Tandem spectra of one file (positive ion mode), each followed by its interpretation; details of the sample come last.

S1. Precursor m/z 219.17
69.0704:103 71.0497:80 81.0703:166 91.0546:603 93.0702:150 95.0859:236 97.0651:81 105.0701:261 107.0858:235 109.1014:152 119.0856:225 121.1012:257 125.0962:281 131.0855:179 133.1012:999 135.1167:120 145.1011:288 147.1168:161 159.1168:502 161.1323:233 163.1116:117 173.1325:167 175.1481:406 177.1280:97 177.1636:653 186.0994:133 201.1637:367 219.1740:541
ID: Fragments with one fitting formula: 71.0497 C4H7O+, 69.0704 C5H9+. No formula scored well. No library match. Eluted at 3.7 min.

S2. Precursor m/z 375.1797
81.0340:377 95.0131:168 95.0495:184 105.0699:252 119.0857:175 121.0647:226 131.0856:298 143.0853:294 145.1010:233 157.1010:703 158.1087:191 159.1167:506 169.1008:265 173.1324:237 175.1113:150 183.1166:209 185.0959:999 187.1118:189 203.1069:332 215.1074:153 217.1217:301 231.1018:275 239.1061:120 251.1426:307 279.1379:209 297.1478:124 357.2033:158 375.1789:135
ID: Fragments with one fitting formula: 173.1324 C13H17+, 169.1008 C13H13+, 157.1010 C12H13+, 143.0853 C11H11+, 121.0647 C8H9O+, 119.0857 C9H11+, 105.0699 C8H9+, 95.0495 C6H7O+, 95.0131 C5H3O2+, 81.0340 C5H5O+. No formula scored well. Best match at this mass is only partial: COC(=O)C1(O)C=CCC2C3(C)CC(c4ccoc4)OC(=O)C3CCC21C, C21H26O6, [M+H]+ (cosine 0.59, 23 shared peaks). Eluted at 3.8 min.

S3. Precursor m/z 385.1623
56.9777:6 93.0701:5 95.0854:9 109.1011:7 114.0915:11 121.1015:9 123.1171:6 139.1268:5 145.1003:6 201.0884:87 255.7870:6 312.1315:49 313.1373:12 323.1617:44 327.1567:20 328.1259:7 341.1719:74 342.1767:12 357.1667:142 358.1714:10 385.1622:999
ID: Fragments with one fitting formula: 114.0915 C6H12NO+, 95.0854 C7H11+. No formula scored well. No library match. Eluted at 3.8 min.

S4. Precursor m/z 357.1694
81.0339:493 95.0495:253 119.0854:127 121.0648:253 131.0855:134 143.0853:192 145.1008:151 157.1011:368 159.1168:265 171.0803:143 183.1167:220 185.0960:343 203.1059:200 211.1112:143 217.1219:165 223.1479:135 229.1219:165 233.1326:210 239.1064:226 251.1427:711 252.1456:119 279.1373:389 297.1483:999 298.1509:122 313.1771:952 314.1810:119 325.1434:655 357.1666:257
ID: Fragments with one fitting formula: 157.1011 C12H13+, 143.0853 C11H11+, 121.0648 C8H9O+, 119.0854 C9H11+, 95.0495 C6H7O+, 81.0339 C5H5O+. No formula scored well. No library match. Eluted at 3.8 min.

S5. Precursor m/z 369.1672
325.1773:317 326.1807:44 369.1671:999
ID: No formula scored well. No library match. Eluted at 3.8 min.

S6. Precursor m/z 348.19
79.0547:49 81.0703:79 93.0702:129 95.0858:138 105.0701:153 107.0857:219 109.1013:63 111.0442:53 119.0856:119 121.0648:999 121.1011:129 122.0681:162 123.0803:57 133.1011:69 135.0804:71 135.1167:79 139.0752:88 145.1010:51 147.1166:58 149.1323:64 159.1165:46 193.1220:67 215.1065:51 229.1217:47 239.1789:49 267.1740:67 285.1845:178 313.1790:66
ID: Fragments with one fitting formula: 149.1323 C11H17+, 135.0804 C9H11O+, 123.0803 C8H11O+, 121.0648 C8H9O+, 119.0856 C9H11+, 111.0442 C6H7O2+, 109.1013 C8H13+, 107.0857 C8H11+, 105.0701 C8H9+, 95.0858 C7H11+, 93.0702 C7H9+, 81.0703 C6H9+. No formula scored well. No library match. Eluted at 3.8 min.

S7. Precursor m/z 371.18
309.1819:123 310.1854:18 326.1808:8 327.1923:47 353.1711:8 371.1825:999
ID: No formula scored well. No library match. Eluted at 3.8 min.

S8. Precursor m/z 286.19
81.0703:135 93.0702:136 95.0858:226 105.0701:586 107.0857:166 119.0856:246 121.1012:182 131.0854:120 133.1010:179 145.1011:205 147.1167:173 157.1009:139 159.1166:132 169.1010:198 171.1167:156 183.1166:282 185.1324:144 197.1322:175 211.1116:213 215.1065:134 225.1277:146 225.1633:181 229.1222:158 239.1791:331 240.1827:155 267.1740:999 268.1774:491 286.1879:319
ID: Fragments with one fitting formula: 171.1167 C13H15+, 169.1010 C13H13+, 157.1009 C12H13+, 119.0856 C9H11+, 107.0857 C8H11+, 105.0701 C8H9+, 95.0858 C7H11+, 93.0702 C7H9+, 81.0703 C6H9+. No formula scored well. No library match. Eluted at 3.8 min.

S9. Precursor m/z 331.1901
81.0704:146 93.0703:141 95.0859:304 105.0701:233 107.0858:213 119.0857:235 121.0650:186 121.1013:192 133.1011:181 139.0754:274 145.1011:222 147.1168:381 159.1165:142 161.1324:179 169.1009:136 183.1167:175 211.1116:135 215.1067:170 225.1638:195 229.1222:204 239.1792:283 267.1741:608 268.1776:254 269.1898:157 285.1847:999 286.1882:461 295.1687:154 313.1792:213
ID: Fragments with one fitting formula: 169.1009 C13H13+, 161.1324 C12H17+, 121.0650 C8H9O+, 119.0857 C9H11+, 107.0858 C8H11+, 105.0701 C8H9+, 95.0859 C7H11+, 93.0703 C7H9+, 81.0704 C6H9+. No formula scored well. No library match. Eluted at 3.8 min.

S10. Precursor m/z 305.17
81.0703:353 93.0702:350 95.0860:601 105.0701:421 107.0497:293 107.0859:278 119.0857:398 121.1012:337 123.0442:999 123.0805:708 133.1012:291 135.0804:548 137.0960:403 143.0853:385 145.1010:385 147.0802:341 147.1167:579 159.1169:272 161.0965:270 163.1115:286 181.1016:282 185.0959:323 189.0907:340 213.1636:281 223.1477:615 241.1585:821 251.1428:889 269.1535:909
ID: Fragments with one fitting formula: 137.0960 C9H13O+, 135.0804 C9H11O+, 123.0805 C8H11O+, 119.0857 C9H11+, 107.0859 C8H11+, 107.0497 C7H7O+, 105.0701 C8H9+, 95.0860 C7H11+, 93.0702 C7H9+, 81.0703 C6H9+. No formula scored well. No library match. Eluted at 3.8 min.

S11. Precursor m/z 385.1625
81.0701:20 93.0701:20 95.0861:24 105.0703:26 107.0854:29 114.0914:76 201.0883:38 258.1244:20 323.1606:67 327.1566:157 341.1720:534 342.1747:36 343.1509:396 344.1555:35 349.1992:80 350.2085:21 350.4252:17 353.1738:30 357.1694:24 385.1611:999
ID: Fragments with one fitting formula: 114.0914 C6H12NO+, 107.0854 C8H11+. No formula scored well. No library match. Eluted at 3.8 min.

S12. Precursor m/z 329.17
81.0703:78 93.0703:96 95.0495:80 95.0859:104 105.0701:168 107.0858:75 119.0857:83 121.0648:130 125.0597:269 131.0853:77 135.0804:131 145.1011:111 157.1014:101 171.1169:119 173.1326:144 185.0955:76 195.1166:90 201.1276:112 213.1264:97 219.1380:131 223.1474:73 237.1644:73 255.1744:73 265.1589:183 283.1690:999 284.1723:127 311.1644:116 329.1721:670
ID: Fragments with one fitting formula: 173.1326 C13H17+, 171.1169 C13H15+, 157.1014 C12H13+, 135.0804 C9H11O+, 125.0597 C7H9O2+, 121.0648 C8H9O+, 119.0857 C9H11+, 107.0858 C8H11+, 105.0701 C8H9+, 95.0859 C7H11+, 95.0495 C6H7O+, 93.0703 C7H9+, 81.0703 C6H9+. No formula scored well. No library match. Eluted at 3.8 min.

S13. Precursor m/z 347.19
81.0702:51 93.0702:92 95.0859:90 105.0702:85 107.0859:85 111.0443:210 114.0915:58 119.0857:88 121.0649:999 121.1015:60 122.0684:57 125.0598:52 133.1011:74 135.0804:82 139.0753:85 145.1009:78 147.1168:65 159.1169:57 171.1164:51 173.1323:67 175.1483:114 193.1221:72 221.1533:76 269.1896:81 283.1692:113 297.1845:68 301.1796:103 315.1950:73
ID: Fragments with one fitting formula: 173.1323 C13H17+, 171.1164 C13H15+, 135.0804 C9H11O+, 125.0598 C7H9O2+, 121.0649 C8H9O+, 119.0857 C9H11+, 114.0915 C6H12NO+, 111.0443 C6H7O2+, 107.0859 C8H11+, 105.0702 C8H9+, 95.0859 C7H11+, 93.0702 C7H9+, 81.0702 C6H9+. No formula scored well. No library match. Eluted at 3.9 min.

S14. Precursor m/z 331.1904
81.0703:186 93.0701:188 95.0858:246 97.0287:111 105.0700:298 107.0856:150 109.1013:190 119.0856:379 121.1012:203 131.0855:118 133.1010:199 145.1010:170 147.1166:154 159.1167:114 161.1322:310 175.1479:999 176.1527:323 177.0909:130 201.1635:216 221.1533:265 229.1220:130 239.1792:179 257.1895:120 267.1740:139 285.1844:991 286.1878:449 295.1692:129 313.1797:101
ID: Fragments with one fitting formula: 161.1322 C12H17+, 119.0856 C9H11+, 109.1013 C8H13+, 107.0856 C8H11+, 105.0700 C8H9+, 97.0287 C5H5O2+, 95.0858 C7H11+, 93.0701 C7H9+, 81.0703 C6H9+. No formula scored well. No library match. Eluted at 3.9 min.

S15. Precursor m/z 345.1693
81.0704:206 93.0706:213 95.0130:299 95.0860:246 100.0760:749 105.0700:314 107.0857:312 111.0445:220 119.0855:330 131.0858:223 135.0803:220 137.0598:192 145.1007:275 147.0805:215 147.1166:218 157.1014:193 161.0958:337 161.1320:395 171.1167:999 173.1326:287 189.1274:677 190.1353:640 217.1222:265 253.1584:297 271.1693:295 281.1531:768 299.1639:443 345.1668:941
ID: Fragments with one fitting formula: 173.1326 C13H17+, 171.1167 C13H15+, 161.0958 C11H13O+, 157.1014 C12H13+, 137.0598 C8H9O2+, 135.0803 C9H11O+, 119.0855 C9H11+, 111.0445 C6H7O2+, 107.0857 C8H11+, 105.0700 C8H9+, 100.0760 C5H10NO+, 95.0860 C7H11+, 95.0130 C5H3O2+, 81.0704 C6H9+. No formula scored well. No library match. Eluted at 3.9 min.

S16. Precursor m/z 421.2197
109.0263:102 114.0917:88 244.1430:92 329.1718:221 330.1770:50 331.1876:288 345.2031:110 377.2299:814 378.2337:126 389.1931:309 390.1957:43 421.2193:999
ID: Fragments with one fitting formula: 114.0917 C6H12NO+. No formula scored well. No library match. Eluted at 3.9 min.

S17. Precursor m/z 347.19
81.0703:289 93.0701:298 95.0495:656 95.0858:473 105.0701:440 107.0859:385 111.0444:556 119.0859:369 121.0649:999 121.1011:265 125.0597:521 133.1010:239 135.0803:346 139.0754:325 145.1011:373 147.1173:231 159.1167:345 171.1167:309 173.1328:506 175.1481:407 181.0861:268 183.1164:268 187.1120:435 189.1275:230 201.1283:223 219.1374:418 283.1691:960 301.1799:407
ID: Fragments with one fitting formula: 173.1328 C13H17+, 171.1167 C13H15+, 135.0803 C9H11O+, 125.0597 C7H9O2+, 121.0649 C8H9O+, 119.0859 C9H11+, 111.0444 C6H7O2+, 107.0859 C8H11+, 105.0701 C8H9+, 95.0858 C7H11+, 95.0495 C6H7O+, 93.0701 C7H9+, 81.0703 C6H9+. No formula scored well. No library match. Eluted at 3.9 min.

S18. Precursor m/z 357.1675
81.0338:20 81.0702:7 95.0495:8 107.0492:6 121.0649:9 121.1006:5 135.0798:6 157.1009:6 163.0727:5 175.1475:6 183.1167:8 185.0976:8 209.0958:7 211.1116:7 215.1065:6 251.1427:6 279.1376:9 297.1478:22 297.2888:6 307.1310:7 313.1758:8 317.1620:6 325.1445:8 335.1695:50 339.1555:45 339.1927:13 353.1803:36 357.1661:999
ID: Fragments with one fitting formula: 157.1009 C12H13+, 121.0649 C8H9O+, 107.0492 C7H7O+, 95.0495 C6H7O+, 81.0702 C6H9+, 81.0338 C5H5O+. No formula scored well. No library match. Eluted at 3.9 min.

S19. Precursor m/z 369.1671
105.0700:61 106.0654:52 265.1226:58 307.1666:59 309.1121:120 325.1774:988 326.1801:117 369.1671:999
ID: Fragments with one fitting formula: 106.0654 C7H8N+, 105.0700 C8H9+. No formula scored well. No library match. Eluted at 3.9 min.

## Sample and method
Organism or sample type: Euphorbiaceae
MS platform: Q-Exactive Plus
Preparation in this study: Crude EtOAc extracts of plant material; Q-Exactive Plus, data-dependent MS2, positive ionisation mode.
Extract: ethyl acetate
Setting: New Caledonia
Method: Q-Exactive Plus, ddMS2, positive mode
Material: plant crude extract
Title: New Caledonian Euphorbiaceae part1
Keywords: euphorbiaceae, new-caledonia
Repository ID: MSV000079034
